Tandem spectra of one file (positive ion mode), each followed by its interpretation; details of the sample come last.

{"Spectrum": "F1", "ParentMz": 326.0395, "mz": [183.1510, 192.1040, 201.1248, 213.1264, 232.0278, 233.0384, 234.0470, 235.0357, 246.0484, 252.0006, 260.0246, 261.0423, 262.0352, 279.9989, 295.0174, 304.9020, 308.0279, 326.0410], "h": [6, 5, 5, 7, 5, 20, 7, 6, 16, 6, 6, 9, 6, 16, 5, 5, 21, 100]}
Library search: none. Formula: undetermined. Neutral losses: H2O to 308.0279. Eluted at 122 s.

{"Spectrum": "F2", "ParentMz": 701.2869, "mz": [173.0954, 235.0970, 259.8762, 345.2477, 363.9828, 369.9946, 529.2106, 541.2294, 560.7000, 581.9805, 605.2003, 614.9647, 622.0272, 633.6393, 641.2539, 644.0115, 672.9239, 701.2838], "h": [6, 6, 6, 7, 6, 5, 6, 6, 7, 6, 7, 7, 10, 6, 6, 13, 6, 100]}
Best ion formula, uncertain: C27H50NaO19+. This ion alone may not settle the call. Eluted at 114 s.

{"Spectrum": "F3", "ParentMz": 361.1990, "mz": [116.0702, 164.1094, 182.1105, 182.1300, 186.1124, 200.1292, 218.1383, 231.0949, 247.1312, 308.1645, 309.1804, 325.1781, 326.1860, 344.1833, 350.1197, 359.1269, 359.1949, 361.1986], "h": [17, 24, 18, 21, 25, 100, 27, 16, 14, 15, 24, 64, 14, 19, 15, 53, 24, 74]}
Best ion formula, uncertain: C16H29N2O7+. This scan alone may not settle the call. Eluted at 119 s.

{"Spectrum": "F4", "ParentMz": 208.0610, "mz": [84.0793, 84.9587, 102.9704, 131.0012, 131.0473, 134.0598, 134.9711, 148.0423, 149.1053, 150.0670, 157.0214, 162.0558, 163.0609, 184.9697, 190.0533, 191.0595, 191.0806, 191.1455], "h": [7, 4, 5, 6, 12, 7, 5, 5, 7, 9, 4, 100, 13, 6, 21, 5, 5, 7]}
Ion formula C10H10NO4+; adduct and structure open. This scan alone may not settle the call. Eluted at 123 s.

{"Spectrum": "F5", "ParentMz": 361.1965, "mz": [128.1062, 132.1017, 158.1173, 164.1105, 182.1179, 200.1299, 201.1354, 218.1408, 227.1790, 269.1184, 307.1696, 309.1862, 325.1757, 326.1782, 343.1893, 345.2011, 359.1311, 361.1969], "h": [9, 8, 7, 10, 23, 100, 13, 23, 8, 8, 22, 20, 24, 11, 23, 8, 17, 66], "ion": ["C7H14NO+", "C6H14NO2+", "C8H16NO2+", "", "C10H16NO2+", "C13H16N2+•", "", "C13H18N2O+•", "", "", "", "", "C16H25N2O5+", "", "", "", "", "precursor"]}
Best ion formula, uncertain: C16H29N2O7+. This scan alone may not settle the call. Eluted at 122 s.

{"Spectrum": "F6", "ParentMz": 208.0614, "mz": [79.0528, 86.1013, 93.0667, 99.0945, 104.0753, 119.0516, 128.0695, 144.0485, 148.1133, 162.0553, 163.0602, 184.9887, 190.0502, 191.0445, 191.9914, 193.9264, 197.0532, 208.0591], "h": [4, 5, 4, 3, 4, 3, 3, 9, 4, 100, 12, 6, 26, 6, 4, 4, 4, 19], "ion": ["", "", "", "", "", "", "", "", "", "C9H8NO2+", "", "", "C10H8NO3+", "", "", "", "", "precursor"]}
C10H10NO4+; most likely C10H9NO4 as [M+H]+. No structure assigned. This scan alone may not settle the call. Eluted at 124 s.

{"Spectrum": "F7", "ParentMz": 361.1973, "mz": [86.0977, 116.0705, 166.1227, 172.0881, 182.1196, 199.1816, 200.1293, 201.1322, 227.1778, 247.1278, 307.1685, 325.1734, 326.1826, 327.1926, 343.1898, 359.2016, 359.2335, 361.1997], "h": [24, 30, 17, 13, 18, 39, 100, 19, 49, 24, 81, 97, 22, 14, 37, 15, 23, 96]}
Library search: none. Formula: undetermined. Fragments with one fitting formula: 166.1227 C10H16NO+, 116.0705 C5H10NO2+. Eluted at 125 s.

{"Spectrum": "F8", "ParentMz": 326.0386, "mz": [110.0727, 146.0544, 166.0904, 179.9719, 213.1264, 216.0143, 232.0302, 233.0383, 246.0455, 247.9821, 260.0253, 265.0130, 279.0292, 279.9961, 282.0037, 295.0185, 308.0266, 326.0383], "h": [10, 8, 8, 13, 12, 13, 18, 22, 16, 18, 22, 9, 12, 22, 13, 19, 14, 100], "ion": ["", "", "", "", "", "", "", "", "C10H8N5OS+", "", "C7H10N5O2S2+", "", "", "C9H6N5O2S2+", "", "C10H9N5O2S2+•", "C11H10N5O2S2+", "precursor"]}
Tentatively Urothion, CSc1c(C(O)CO)sc2nc3nc(N)[nH]c(=O)c3nc12 (C11H11N5O3S2, [M+H]+). This scan alone may not settle the call. Eluted at 125 s.
Possible structures for C11H11N5O3S2 [M+H]+ (probability): Urothion, CSc1c(C(O)CO)sc2nc3nc(N)[nH]c(=O)c3nc12 (65%); something else (35%)

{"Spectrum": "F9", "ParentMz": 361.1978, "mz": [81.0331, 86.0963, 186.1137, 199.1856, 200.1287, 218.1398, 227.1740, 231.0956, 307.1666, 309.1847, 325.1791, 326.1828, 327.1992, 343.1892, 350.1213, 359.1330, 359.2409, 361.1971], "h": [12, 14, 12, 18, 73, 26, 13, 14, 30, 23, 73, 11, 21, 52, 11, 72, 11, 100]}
Best ion formula, uncertain: C16H29N2O7+. This scan alone may not settle the call. Eluted at 120 s.

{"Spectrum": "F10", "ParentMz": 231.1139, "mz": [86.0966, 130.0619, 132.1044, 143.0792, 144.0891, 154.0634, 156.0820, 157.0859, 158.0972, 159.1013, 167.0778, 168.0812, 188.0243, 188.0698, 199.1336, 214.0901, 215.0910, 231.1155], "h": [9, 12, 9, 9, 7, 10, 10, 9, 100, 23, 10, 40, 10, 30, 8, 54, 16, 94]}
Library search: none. Formula: undetermined. Neutral losses: C2H5NO2 to 156.0820. Eluted at 130 s.

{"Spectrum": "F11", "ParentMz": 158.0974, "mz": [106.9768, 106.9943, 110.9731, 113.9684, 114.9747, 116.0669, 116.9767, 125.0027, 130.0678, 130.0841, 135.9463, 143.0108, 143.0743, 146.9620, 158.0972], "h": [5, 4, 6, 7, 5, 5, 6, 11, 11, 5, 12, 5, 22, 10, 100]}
Ion formula C11H12N+; adduct and structure open. This scan alone may not settle the call. Eluted at 134 s.

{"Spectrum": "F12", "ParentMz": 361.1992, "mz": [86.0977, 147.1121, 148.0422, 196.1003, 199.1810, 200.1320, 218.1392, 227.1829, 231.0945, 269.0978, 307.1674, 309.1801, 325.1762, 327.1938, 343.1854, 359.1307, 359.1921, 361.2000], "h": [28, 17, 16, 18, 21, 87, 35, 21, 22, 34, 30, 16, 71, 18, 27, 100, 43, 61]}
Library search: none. Formula: undetermined. Neutral losses: 2 H2O to 325.1762, 3 H2O to 307.1674. Fragments with one fitting formula: 147.1121 C6H15N2O2+. Eluted at 115 s.

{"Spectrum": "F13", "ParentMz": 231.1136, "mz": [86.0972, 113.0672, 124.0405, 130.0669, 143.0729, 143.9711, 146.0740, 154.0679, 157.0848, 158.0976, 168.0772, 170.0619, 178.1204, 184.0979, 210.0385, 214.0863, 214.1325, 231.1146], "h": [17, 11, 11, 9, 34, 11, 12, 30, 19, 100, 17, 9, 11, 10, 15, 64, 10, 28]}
Ion formula C13H15N2O2+; adduct and structure open. This scan alone may not settle the call. Eluted at 130 s.

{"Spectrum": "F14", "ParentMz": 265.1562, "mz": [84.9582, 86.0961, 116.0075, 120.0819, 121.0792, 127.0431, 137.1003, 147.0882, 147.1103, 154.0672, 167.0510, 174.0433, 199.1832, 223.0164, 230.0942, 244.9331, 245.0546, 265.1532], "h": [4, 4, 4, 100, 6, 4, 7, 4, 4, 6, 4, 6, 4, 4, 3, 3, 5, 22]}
Ion formula C14H21N2O3+; adduct and structure open. This scan alone may not settle the call. Eluted at 131 s.

{"Spectrum": "F15", "ParentMz": 265.1566, "mz": [106.0266, 110.0731, 120.0814, 121.0219, 121.0855, 145.0317, 168.0705, 187.1157, 188.0184, 195.0945, 210.0892, 214.1226, 219.1131, 232.0497, 241.1457, 246.0557, 249.0903, 265.1556], "h": [5, 5, 100, 6, 6, 13, 5, 5, 6, 7, 5, 7, 7, 5, 5, 5, 6, 27], "ion": ["", "", "C8H10N+", "", "", "", "", "", "", "", "", "", "C12H15N2O2+", "", "", "", "", "precursor"]}
C14H21N2O3+; most likely C14H20N2O3 as [M+H]+. No structure assigned. This scan alone may not settle the call. Eluted at 129 s.

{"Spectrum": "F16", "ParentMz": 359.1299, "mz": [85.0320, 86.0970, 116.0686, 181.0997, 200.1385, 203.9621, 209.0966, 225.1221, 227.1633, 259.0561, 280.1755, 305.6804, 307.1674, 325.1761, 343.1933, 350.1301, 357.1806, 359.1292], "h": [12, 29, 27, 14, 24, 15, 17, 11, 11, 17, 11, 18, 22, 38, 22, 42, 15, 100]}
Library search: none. Formula: undetermined. Fragments with one fitting formula: 86.0970 C5H12N+. Commonly read as 86.0970 (leucine or isoleucine immonium), though other structures fit. Eluted at 129 s.

{"Spectrum": "F17", "ParentMz": 361.1980, "mz": [200.1294, 218.1406, 229.1532, 231.0989, 269.0968, 307.1663, 308.1695, 309.1855, 325.1750, 326.1815, 327.1916, 343.1884, 344.1903, 345.2043, 352.1469, 359.1299, 359.2383, 361.1969], "h": [53, 28, 11, 13, 8, 42, 10, 22, 64, 14, 13, 35, 13, 15, 10, 20, 11, 100], "ion": ["C13H16N2+•", "C13H18N2O+•", "C11H21N2O3+", "", "", "C16H23N2O4+", "", "", "C16H25N2O5+", "C16H26N2O5+•", "", "", "", "", "", "", "", "precursor"]}
Best ion formula, uncertain: C16H29N2O7+. This scan alone may not settle the call. Eluted at 121 s.

{"Spectrum": "F18", "ParentMz": 295.1659, "mz": [84.0824, 86.0948, 90.0545, 91.0532, 95.0471, 119.0498, 120.0852, 130.0896, 136.0758, 137.0965, 149.1140, 167.0494, 177.0385, 185.0942, 203.1369, 208.9414, 254.1544, 276.1517], "h": [7, 19, 6, 7, 6, 9, 18, 11, 100, 6, 7, 7, 7, 8, 8, 7, 17, 6], "ion": ["", "", "C3H8NO2+", "C7H7+", "", "C8H7O+", "", "", "C8H10NO+", "C9H13O+", "", "C12H7O+", "", "", "", "", "", ""]}
[M+H]+ of C15H22N2O4; a weak lead is H-Tyr-Leu-OH, CC(C)CC(NC(=O)C(N)Cc1ccc(O)cc1)C(=O)O or something close to it. Eluted at 126 s.
Possible structures for C15H22N2O4 [M+H]+ (probability): H-Tyr-Leu-OH, CC(C)CC(NC(=O)C(N)Cc1ccc(O)cc1)C(=O)O (20%); H-Leu-Tyr-OH, CC(C)CC(N)C(=O)NC(Cc1ccc(O)cc1)C(=O)O (7%); H-Tyr-Ile-OH, CCC(C)C(NC(=O)C(N)Cc1ccc(O)cc1)C(=O)O (6%); something else (67%)

{"Spectrum": "F19", "ParentMz": 326.0386, "mz": [114.1036, 159.0794, 179.9721, 213.1289, 220.0325, 223.1087, 229.0188, 233.0388, 246.0456, 251.9962, 260.0228, 261.0322, 264.0033, 267.0055, 279.9959, 295.0227, 308.0282, 326.0373], "h": [4, 4, 4, 4, 5, 6, 4, 13, 16, 4, 14, 22, 5, 4, 15, 5, 29, 100], "ion": ["", "", "", "", "", "", "", "", "", "", "C10H6N5O2S+", "C10H7N5O2S+•", "", "", "C9H6N5O2S2+", "", "C11H10N5O2S2+", "precursor"]}
[M+H]+ of C11H11N5O3S2, probably Urothion, CSc1c(C(O)CO)sc2nc3nc(N)[nH]c(=O)c3nc12. Likely class: Pteridines and derivatives. Eluted at 124 s.
Possible structures for C11H11N5O3S2 [M+H]+ (probability): Urothion, CSc1c(C(O)CO)sc2nc3nc(N)[nH]c(=O)c3nc12 (71%); something else (29%)

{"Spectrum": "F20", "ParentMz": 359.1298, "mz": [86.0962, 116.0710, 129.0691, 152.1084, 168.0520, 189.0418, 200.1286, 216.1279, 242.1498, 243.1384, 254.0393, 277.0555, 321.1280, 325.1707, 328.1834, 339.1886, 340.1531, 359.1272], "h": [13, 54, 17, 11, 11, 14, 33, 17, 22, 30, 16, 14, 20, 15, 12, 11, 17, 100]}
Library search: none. Formula: undetermined. Fragments with one fitting formula: 129.0691 C10H9+, 116.0710 C5H10NO2+, 86.0962 C5H12N+. Commonly read as 86.0962 (leucine or isoleucine immonium), though other structures fit. Eluted at 131 s.

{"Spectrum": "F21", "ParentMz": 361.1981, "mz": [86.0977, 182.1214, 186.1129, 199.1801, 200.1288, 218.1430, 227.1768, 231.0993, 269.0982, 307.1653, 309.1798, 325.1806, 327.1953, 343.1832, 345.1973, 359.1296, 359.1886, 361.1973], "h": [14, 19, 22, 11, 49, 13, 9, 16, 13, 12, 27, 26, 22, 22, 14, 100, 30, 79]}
Best ion formula, uncertain: C16H29N2O7+. This scan alone may not settle the call. Eluted at 118 s.

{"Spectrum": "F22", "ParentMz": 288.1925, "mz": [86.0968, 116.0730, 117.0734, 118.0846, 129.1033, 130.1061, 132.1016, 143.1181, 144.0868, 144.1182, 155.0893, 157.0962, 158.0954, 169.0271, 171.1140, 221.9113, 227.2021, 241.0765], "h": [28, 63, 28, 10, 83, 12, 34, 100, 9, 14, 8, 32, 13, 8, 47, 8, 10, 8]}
Best ion formula, uncertain: C13H26N3O4+. This scan alone may not settle the call. Eluted at 137 s.

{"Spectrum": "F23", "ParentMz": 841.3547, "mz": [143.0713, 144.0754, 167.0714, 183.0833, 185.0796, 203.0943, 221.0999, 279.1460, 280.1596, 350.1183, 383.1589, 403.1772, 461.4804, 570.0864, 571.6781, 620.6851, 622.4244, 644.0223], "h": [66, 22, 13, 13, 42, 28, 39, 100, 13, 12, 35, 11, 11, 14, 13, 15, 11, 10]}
Best ion formula, uncertain: C33H61O24+. This scan alone may not settle the call. Eluted at 121 s.

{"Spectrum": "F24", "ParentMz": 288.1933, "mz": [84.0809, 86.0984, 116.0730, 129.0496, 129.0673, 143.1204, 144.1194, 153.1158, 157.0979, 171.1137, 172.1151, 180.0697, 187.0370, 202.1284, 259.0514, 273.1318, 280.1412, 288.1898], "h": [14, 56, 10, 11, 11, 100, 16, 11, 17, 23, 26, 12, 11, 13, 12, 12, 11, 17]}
Best ion formula, uncertain: C13H26N3O4+. This scan alone may not settle the call. Some main peaks are unassigned, so the spectrum may be mixed. Eluted at 135 s.

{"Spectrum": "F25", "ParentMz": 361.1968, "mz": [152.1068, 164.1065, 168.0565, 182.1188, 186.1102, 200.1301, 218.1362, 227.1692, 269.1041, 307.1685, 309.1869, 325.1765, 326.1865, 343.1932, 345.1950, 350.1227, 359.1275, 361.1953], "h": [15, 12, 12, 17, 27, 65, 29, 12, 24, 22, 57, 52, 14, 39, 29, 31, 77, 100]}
Best ion formula, uncertain: C16H29N2O7+. This scan alone may not settle the call. Eluted at 120 s.

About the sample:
Organism: Homo sapiens
Acquired on: maXis
Study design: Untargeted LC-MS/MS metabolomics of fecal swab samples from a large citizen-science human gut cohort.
Material: feces
Extract: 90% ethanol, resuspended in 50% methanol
Clinical group: unhealthy (not otherwise specified)
Study: AmericanGut3K dataset
